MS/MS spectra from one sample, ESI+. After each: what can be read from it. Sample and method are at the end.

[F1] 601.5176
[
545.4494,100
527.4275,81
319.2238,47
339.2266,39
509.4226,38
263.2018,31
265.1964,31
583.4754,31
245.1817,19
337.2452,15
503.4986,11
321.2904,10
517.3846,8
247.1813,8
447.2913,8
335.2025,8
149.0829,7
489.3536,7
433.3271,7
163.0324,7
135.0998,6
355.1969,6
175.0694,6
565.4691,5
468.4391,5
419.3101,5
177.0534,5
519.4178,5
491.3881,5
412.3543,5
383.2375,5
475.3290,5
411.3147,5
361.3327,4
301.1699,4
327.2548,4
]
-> Ion formula probably C39H69O4+. This scan alone may not settle the call. Some main peaks are unassigned, so the spectrum may be mixed. Observed at 1344 s.

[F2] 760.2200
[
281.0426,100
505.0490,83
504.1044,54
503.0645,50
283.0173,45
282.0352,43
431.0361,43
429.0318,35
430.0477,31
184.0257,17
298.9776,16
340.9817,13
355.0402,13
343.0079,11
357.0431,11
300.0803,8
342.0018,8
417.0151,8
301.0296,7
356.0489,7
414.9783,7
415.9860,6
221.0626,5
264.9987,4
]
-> Likely siloxane background ion. This scan alone may not settle the call. Observed at 1353 s.

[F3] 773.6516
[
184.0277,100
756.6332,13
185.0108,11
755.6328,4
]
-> Probably SM 39:1;O2, C44H89N2O6P, as [M+H]+. This scan alone may not settle the call. Observed at 1366 s.
Annotated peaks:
185.0108 C6H6N2O3P+
184.0277 C8H9O3P+•

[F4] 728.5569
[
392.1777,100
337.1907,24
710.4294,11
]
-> Composition C41H79NO7P+; not identified further. This scan alone may not settle the call. Observed at 1320 s.

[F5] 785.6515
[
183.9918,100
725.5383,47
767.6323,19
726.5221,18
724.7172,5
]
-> Ion formula probably C45H90N2O6P+. Observed at 1351 s.
Annotated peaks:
183.9918 C7H5O4P+•

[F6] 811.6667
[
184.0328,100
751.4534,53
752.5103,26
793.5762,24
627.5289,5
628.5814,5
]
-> Ion formula probably C47H92N2O6P+. This scan alone may not settle the call. Some main peaks are unassigned, so the spectrum may be mixed. Observed at 1350 s.

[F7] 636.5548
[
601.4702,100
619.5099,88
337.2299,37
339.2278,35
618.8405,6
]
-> Ion formula probably C39H74NO5+. This scan alone may not settle the call. Some main peaks are unassigned, so the spectrum may be mixed. Observed at 1343 s.

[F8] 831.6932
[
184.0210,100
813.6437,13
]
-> Ion formula probably C47H96N2O7P+. This scan alone may not settle the call. Some main peaks are unassigned, so the spectrum may be mixed. Observed at 1353 s.

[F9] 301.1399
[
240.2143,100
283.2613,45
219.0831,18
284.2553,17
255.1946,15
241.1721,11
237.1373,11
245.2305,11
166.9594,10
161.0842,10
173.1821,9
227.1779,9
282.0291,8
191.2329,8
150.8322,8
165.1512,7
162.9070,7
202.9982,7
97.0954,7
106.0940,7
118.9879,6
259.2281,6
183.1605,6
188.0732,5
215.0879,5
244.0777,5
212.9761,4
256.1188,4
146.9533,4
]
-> Composition C16H22NaO4+; not identified further. This ion alone may not settle the call. Observed at 1345 s.

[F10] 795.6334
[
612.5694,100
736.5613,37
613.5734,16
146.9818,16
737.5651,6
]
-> C44H89N2NaO6P+; most likely C44H89N2O6P as [M+Na]+. No structure assigned. Observed at 1359 s.
Annotated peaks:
736.5613 C41H80NNaO6P+
146.9818 C2H5NaO4P+

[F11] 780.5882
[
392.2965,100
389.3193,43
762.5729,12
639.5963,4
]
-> Ion formula probably C45H83NO7P+. Observed at 1362 s.

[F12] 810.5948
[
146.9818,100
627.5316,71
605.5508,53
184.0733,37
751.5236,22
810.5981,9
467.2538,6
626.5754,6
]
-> Composition C44H86NNaO8P+; not identified further. This scan alone may not settle the call. Observed at 1316 s.
Annotated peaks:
810.5981 C44H86NNaO8P+ (precursor)
751.5236 C41H77NaO8P+
627.5316 C39H72NaO4+
605.5508 C39H73O4+
467.2538 C23H41NaO6P+
146.9818 C2H5NaO4P+

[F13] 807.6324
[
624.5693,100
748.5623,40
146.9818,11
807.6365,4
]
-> Tentatively the lipid SM 40:2;O2 (C45H89N2O6P, [M+Na]+). Observed at 1339 s.
Annotated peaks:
807.6365 C45H89N2NaO6P+ (precursor)
748.5623 C42H80NNaO6P+
146.9818 C2H5NaO4P+

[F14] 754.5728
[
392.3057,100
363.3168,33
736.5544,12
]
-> Ion formula probably C43H81NO7P+. Observed at 1340 s.

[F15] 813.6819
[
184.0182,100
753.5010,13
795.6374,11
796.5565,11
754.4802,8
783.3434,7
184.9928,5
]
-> Ion formula probably C47H94N2O6P+. This scan alone may not settle the call. Observed at 1367 s.

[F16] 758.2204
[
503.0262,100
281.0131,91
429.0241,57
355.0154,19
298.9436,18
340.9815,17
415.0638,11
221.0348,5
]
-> Likely siloxane background ion. This scan alone may not settle the call. Observed at 1361 s.

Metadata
Species: Homo sapiens
Mass spectrometer: LTQ Velos ETD
Study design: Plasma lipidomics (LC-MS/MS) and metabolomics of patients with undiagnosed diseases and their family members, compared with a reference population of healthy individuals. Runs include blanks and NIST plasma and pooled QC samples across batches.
Method: LC-MS/MS lipidomics, positive mode
Material: blood plasma
Clinical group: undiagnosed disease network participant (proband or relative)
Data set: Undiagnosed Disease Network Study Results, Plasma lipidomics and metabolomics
